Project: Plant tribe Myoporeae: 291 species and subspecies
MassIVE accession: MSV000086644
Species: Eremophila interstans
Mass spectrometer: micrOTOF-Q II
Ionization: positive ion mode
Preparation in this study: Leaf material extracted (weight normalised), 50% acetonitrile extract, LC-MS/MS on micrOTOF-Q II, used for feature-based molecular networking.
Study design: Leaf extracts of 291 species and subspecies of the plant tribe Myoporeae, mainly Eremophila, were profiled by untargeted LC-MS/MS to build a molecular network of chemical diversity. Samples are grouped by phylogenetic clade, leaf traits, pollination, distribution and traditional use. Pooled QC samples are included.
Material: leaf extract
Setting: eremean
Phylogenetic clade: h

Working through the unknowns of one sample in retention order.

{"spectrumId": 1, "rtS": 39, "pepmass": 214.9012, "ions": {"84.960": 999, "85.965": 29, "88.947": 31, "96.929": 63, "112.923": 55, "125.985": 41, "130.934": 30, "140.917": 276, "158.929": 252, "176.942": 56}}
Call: Reads as inorganic or metal-containing ion.

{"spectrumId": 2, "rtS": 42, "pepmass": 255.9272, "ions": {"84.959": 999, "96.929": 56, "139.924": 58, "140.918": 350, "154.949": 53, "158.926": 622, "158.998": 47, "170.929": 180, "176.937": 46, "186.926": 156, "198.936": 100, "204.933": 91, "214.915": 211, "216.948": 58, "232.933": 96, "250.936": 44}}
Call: Reads as inorganic or metal-containing ion.

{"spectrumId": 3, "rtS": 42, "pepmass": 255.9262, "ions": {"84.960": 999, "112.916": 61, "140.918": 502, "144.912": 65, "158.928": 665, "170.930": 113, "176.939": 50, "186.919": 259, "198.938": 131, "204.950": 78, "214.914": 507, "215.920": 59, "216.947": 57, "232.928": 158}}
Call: Reads as inorganic or metal-containing ion.

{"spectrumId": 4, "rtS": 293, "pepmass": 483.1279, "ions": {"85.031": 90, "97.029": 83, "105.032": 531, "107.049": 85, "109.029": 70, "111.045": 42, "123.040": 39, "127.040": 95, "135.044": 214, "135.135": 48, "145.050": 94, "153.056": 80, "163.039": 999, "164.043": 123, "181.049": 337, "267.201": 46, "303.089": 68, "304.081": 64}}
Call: Tentative composition C25H23O10+.
Peak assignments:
97.029 = C5H5O2+
105.032 = C7H5O+
107.049 = C7H7O+
109.029 = C6H5O2+
111.045 = C6H7O2+
127.040 = C6H7O3+
135.044 = C8H7O2+
145.050 = C6H9O4+
153.056 = C8H9O3+
163.039 = C9H7O3+
181.049 = C9H9O4+
303.089 = C16H15O6+

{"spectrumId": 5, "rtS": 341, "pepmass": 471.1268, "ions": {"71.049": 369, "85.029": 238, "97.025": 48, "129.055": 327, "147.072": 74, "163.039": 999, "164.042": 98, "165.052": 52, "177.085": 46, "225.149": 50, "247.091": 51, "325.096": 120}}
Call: Reads as metal adduct ion.

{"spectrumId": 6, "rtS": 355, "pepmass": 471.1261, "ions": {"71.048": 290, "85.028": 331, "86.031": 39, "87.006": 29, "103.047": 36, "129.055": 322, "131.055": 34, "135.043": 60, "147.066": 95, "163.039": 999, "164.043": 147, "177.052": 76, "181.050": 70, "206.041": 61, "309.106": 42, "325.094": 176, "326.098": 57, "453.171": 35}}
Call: Reads as metal adduct ion.

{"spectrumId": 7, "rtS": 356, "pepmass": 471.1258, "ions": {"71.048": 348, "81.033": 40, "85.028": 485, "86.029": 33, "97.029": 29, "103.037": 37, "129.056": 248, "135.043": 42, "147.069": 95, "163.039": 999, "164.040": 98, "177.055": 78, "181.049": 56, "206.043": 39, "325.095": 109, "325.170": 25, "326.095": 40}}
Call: Reads as metal adduct ion.

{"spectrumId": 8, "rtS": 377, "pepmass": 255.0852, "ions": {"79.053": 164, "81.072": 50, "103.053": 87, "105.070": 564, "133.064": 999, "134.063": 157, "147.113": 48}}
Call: Tentative composition C12H15O6+.
Peak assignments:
79.053 = C6H7+
81.072 = C6H9+
103.053 = C8H7+
105.070 = C8H9+
133.064 = C9H9O+

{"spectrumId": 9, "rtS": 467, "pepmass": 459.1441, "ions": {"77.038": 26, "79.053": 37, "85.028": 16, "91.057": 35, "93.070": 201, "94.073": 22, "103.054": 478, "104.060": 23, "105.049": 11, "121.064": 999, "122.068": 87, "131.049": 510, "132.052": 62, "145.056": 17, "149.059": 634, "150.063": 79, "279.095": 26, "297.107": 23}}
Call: Tentative composition C20H27O12+.
Peak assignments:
93.070 = C7H9+
103.054 = C8H7+
121.064 = C8H9O+
131.049 = C9H7O+
149.059 = C9H9O2+

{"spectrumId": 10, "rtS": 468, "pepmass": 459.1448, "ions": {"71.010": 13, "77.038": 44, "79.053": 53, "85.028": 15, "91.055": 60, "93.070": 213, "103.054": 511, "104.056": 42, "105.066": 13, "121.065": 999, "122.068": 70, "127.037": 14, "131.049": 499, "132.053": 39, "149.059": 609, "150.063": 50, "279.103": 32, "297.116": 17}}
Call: Tentative composition C20H27O12+.
Peak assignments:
77.038 = C6H5+
79.053 = C6H7+
91.055 = C7H7+
93.070 = C7H9+
103.054 = C8H7+
121.065 = C8H9O+
131.049 = C9H7O+
149.059 = C9H9O2+

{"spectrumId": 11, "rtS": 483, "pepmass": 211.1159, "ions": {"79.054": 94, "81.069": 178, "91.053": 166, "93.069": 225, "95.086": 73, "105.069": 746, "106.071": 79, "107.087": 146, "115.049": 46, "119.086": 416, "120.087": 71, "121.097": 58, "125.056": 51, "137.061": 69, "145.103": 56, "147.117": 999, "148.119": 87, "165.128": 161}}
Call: Tentative composition C12H19OS+.
Peak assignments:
79.054 = C6H7+
81.069 = C6H9+
91.053 = C7H7+
93.069 = C7H9+
95.086 = C7H11+
105.069 = C8H9+
107.087 = C8H11+
119.086 = C9H11+
145.103 = C8H17S+
147.117 = C11H15+
165.128 = C11H17O+

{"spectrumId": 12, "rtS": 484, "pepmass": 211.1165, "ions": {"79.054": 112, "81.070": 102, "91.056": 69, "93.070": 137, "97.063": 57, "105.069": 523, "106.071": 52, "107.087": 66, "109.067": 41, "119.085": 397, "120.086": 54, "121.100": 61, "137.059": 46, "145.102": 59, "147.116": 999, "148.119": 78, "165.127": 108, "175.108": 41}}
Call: Tentative composition C12H19OS+.
Peak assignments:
79.054 = C6H7+
81.070 = C6H9+
91.056 = C4H11S+
93.070 = C7H9+
105.069 = C8H9+
107.087 = C8H11+
119.085 = C9H11+
121.100 = C9H13+
145.102 = C11H13+
147.116 = C11H15+
165.127 = C11H17O+

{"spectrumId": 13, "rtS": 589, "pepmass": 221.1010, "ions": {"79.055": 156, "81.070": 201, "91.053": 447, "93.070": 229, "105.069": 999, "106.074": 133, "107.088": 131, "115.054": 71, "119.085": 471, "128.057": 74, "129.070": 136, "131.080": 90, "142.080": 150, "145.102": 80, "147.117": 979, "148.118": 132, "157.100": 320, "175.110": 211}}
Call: Tentative composition C13H17OS+.
Peak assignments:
79.055 = C6H7+
81.070 = C6H9+
91.053 = C7H7+
93.070 = C7H9+
105.069 = C8H9+
115.054 = C9H7+
119.085 = C9H11+
129.070 = C10H9+
145.102 = C11H13+
147.117 = C11H15+
157.100 = C12H13+
175.110 = C12H15O+

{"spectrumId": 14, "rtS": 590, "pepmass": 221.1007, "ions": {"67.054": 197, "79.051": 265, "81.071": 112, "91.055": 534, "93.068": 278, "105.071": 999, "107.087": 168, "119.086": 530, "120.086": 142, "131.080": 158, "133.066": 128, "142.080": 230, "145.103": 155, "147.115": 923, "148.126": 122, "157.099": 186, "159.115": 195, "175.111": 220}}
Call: Tentative composition C13H17OS+.
Peak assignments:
67.054 = C5H7+
81.071 = C6H9+
91.055 = C7H7+
105.071 = C8H9+
107.087 = C8H11+
119.086 = C9H11+
133.066 = C9H9O+
147.115 = C11H15+
157.099 = C12H13+
159.115 = C12H15+
175.111 = C12H15O+

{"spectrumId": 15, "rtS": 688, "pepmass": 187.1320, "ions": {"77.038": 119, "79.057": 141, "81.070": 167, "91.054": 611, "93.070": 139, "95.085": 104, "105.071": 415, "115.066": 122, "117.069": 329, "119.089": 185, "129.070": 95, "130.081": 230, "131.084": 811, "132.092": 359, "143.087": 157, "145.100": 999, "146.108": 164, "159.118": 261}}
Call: Tentative composition C10H19O3+.

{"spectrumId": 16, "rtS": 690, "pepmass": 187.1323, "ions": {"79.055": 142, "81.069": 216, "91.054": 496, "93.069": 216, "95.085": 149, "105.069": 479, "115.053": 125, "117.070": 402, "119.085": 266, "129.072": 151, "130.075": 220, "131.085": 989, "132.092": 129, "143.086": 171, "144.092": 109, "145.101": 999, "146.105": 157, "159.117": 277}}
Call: Tentative composition C10H19O3+.

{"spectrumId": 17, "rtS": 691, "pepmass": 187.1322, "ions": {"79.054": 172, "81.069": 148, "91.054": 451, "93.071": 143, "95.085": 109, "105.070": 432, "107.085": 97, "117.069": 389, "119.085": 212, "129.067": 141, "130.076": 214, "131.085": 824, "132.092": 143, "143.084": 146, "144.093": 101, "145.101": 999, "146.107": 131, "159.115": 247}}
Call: Tentative composition C10H19O3+.

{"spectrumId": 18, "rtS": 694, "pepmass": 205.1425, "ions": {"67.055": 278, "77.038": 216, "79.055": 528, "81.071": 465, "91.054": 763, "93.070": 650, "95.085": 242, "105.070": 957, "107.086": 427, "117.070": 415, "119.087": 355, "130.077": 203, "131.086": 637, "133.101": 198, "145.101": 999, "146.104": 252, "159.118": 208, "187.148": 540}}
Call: Tentative composition C10H21O4+. The call may need more than this one scan.
Peak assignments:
67.055 = C5H7+
77.038 = C6H5+
79.055 = C6H7+
81.071 = C6H9+
91.054 = C7H7+
93.070 = C7H9+
95.085 = C7H11+
105.070 = C8H9+
107.086 = C8H11+
117.070 = C9H9+
119.087 = C9H11+
133.101 = C10H13+

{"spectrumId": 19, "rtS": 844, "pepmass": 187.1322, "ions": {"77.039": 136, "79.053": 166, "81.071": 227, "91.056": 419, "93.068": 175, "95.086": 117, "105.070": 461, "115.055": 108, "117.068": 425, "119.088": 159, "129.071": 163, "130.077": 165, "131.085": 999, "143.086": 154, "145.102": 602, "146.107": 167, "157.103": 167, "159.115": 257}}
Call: Tentative composition C10H19O3+.

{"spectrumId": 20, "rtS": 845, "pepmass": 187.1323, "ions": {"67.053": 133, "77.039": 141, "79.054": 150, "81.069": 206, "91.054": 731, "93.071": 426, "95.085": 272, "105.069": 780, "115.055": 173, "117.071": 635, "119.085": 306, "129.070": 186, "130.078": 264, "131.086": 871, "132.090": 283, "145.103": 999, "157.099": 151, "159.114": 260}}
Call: Tentative composition C10H19O3+.
Peak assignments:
67.053 = C5H7+
77.039 = C6H5+
79.054 = C6H7+
81.069 = C6H9+
91.054 = C7H7+
93.071 = C7H9+
95.085 = C7H11+
105.069 = C8H9+
117.071 = C9H9+
119.085 = C9H11+

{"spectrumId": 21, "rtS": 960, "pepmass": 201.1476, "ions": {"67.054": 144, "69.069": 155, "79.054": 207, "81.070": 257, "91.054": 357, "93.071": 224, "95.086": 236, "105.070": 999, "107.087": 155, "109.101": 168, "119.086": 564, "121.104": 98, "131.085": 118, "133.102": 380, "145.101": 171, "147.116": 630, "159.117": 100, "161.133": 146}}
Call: Tentative composition C11H21O3+.
Peak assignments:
67.054 = C5H7+
69.069 = C5H9+
79.054 = C6H7+
81.070 = C6H9+
91.054 = C7H7+
93.071 = C7H9+
95.086 = C7H11+
105.070 = C8H9+
107.087 = C8H11+
109.101 = C8H13+
119.086 = C9H11+
131.085 = C10H11+
133.102 = C10H13+
147.116 = C11H15+

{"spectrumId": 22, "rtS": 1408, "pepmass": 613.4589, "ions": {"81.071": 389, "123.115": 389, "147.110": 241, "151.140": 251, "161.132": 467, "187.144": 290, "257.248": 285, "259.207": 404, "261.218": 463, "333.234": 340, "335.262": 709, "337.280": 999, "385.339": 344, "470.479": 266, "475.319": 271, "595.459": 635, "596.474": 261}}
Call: Tentative composition C37H61N2O5+. A better scan would help confirm this.
Peak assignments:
81.071 = C6H9+
123.115 = C9H15+
161.132 = C12H17+
187.144 = C9H19N2O2+
257.248 = C16H33O2+
259.207 = C18H27O+
261.218 = C13H29N2O3+
385.339 = C22H45N2O3+
475.319 = C27H43N2O5+

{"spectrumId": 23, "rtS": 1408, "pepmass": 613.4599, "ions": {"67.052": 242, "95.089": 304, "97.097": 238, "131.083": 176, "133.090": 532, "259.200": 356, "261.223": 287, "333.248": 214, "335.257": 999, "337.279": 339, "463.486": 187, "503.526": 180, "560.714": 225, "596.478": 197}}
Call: Tentative composition C37H61N2O5+. A better scan would help confirm this.
Peak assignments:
67.052 = C5H7+
131.083 = C5H11N2O2+
259.200 = C13H27N2O3+
261.223 = C18H29O+

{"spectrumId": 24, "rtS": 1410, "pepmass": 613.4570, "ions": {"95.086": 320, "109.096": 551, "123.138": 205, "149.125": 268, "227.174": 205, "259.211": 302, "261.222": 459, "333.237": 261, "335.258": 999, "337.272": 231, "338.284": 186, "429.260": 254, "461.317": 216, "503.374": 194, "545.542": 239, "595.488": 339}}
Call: Tentative composition C37H61N2O5+. A better scan would help confirm this.
Peak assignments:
95.086 = C7H11+
227.174 = C12H23N2O2+
261.222 = C18H29O+
333.237 = C16H33N2O5+
338.284 = C24H36N+
429.260 = C26H37O5+
503.374 = C31H51O5+
